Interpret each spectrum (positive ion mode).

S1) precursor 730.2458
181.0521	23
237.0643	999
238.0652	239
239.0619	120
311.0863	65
Formula: undetermined. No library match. Eluted at 10.1 min.

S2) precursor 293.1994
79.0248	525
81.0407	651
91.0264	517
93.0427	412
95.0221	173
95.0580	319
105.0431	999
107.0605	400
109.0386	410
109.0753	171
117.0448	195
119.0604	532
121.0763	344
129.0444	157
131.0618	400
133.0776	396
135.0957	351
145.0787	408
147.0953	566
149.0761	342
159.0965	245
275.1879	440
Neutral losses: H2O to 275.1879. Formula: undetermined. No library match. Eluted at 4.1 min.

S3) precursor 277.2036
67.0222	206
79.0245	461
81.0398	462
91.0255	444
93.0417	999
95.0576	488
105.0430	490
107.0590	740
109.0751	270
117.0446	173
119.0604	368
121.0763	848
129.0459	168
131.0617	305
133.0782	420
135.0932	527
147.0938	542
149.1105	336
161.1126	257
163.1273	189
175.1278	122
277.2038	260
Formula: undetermined. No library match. Eluted at 6.0 min.

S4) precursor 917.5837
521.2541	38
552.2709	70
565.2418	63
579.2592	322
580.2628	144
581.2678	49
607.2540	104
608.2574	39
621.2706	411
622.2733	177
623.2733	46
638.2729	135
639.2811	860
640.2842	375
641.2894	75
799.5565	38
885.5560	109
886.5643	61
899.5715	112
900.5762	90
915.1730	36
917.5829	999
Neutral losses: H2O to 899.5715, CH4O to 885.5560. Formula: undetermined. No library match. Eluted at 9.8 min.

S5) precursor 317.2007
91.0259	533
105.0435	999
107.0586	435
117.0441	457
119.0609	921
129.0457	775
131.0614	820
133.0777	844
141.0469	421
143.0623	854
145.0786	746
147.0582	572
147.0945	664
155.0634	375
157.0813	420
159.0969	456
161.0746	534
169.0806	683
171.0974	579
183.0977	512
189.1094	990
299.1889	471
Neutral losses: H2O to 299.1889. Formula: undetermined. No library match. Eluted at 4.3 min.

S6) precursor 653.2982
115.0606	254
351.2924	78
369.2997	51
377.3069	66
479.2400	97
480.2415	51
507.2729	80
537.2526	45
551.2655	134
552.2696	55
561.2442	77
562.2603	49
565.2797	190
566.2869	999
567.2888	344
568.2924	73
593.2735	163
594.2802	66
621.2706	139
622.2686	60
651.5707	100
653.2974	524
C37H41N4O7+; most likely C37H40N4O7 as [M+H]+. No structure assigned. Likely class: Tetrapyrroles and derivatives. Eluted at 7.7 min.
Annotated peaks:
- 537.2526 = C32H33N4O4+
- 551.2655 = C33H35N4O4+
- 565.2797 = C34H37N4O4+ (C3H4O3 lost)
- 593.2735 = C35H37N4O5+ (C2H4O2 lost)
- 621.2706 = C36H37N4O6+ (CH4O lost)
- 653.2974 = C37H41N4O7+ (precursor)
Chance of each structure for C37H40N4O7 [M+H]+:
- 0.15 C=Cc1c(C)c2cc3nc(c4c5nc(cc6[nH]c(cc1[nH]2)c(C)c6CC)C(C)=C5C(=O)OC4(OC)C(=O)OC)C(CCC(=O)OC)C3C
- 0.05 C=Cc1c(C)c2cc3nc(c(C(=O)C(=O)OC)c4nc(cc5[nH]c(cc1[nH]2)c(C)c5CC)C(C)=C4C(=O)OC)C(CCC(=O)OC)C3C (in silico)
- 0.80 not listed

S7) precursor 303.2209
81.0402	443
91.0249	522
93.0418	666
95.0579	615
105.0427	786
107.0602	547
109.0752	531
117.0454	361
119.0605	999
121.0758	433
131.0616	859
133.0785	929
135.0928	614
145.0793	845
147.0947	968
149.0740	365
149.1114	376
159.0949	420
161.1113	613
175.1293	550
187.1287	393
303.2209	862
Formula: undetermined. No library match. Eluted at 6.4 min.

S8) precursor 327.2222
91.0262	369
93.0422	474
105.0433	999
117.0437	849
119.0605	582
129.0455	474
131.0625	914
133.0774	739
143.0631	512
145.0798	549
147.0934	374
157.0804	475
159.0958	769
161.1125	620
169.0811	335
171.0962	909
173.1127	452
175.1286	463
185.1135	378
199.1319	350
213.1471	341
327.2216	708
Candidate ion formulas, none certain: C16H31N4OS+ (65% of fragment height). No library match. Eluted at 5.3 min.

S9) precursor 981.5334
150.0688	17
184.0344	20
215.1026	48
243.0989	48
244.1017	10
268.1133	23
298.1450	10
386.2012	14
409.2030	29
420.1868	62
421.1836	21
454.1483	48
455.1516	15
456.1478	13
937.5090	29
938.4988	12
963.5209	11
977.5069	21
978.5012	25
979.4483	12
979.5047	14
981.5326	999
Neutral losses: H2O to 963.5209. Formula: undetermined. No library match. Eluted at 3.1 min.

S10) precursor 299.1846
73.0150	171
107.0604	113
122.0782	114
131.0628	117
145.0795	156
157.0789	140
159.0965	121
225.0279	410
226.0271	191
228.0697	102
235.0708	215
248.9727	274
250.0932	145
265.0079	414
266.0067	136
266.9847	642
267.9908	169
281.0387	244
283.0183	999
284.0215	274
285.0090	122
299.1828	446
Formula: undetermined. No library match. Eluted at 6.5 min.

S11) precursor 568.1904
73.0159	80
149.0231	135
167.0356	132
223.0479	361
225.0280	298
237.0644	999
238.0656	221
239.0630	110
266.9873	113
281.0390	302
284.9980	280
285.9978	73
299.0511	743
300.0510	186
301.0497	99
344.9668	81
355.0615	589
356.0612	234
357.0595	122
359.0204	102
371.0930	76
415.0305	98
Formula: undetermined. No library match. Eluted at 8.1 min.

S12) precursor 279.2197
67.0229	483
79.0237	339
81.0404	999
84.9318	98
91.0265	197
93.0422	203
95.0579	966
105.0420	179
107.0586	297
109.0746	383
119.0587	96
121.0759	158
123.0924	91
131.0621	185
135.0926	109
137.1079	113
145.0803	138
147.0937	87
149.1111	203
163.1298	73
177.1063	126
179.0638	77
Low-mass fragments fit 137.1079 C8H13N2+, 123.0924 C7H11N2+. Formula: undetermined. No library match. Eluted at 5.1 min.

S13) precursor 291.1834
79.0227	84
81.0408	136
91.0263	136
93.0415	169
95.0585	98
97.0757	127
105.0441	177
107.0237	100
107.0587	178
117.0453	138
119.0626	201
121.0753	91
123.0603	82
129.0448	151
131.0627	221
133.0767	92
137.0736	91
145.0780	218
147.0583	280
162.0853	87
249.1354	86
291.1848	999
Neutral losses: C3H6 to 249.1354. Formula: undetermined. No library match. Eluted at 4.3 min.

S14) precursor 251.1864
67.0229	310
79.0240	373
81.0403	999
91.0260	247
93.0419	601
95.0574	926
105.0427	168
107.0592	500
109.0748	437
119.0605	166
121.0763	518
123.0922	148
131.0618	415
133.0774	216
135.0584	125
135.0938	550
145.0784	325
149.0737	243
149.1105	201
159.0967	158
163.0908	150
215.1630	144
Neutral losses: 2 H2O to 215.1630. Low-mass fragments fit 123.0922 C7H11N2+. Formula: undetermined. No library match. Eluted at 5.6 min.

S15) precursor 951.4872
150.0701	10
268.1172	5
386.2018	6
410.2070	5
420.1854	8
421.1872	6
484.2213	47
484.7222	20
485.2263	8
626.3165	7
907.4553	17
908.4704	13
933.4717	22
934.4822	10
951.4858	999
Neutral losses: H2O to 933.4717, HNCO to 908.4704. Formula: undetermined. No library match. Eluted at 2.6 min.

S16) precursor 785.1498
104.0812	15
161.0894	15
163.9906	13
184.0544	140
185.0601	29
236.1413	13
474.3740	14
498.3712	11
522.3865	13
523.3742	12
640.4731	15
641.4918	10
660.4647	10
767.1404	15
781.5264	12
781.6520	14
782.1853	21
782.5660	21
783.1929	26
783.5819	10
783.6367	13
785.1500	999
Neutral losses: H2O to 767.1404. Low-mass fragments fit 104.0812 C3H10N3O+. Formula: undetermined. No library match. Eluted at 7.5 min.

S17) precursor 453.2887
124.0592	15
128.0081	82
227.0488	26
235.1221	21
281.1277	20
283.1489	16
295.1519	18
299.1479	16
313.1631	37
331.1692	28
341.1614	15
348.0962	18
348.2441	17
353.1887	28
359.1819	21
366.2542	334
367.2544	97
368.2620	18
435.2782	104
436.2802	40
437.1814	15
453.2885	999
Neutral losses: H2O to 435.2782. Candidate ion formulas, none certain: C26H37N4O3+ (86% of fragment height). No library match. Eluted at 5.1 min.

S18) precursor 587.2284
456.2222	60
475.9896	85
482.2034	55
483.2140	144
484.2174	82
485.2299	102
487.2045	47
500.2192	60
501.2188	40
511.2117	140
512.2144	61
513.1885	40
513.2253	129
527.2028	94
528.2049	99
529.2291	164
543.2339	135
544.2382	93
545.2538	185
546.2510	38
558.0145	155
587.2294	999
Neutral losses: CO2 to 543.2339, C2H4O2 to 527.2028, C2H2O3 to 513.2253. Formula: undetermined. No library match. Eluted at 7.1 min.

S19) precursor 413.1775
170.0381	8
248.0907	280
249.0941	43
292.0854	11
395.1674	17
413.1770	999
Candidate ion formulas, none certain: C19H29N2O6S+ (100% of fragment height). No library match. Eluted at 2.5 min.

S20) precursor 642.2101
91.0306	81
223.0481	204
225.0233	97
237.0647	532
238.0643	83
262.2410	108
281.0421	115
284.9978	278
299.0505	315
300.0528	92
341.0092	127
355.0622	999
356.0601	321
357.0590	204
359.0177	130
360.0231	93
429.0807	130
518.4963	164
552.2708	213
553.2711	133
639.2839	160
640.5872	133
Candidate ion formulas, none certain: C25H42NO14P2+ (83% of fragment height). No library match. Eluted at 8.8 min.

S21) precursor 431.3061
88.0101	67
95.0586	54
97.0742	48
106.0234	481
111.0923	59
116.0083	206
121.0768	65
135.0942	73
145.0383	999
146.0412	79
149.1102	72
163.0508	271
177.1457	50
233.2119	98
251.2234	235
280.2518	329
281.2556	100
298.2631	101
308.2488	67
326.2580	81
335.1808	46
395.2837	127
Neutral losses: 2 H2O to 395.2837. Low-mass fragments fit 111.0923 C6H11N2+. Formula: undetermined. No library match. Eluted at 5.1 min.

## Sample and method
Sample origin: Cyanobacteria
Instrument: maXis
Study design: Cyanobacteria crude extracts and solid-phase extraction (SPE) fractions were analysed by LC-MS/MS for molecular networking. The runs include extracts, fractions, pooled QC and methanol blanks, with no designed comparison between conditions.
Run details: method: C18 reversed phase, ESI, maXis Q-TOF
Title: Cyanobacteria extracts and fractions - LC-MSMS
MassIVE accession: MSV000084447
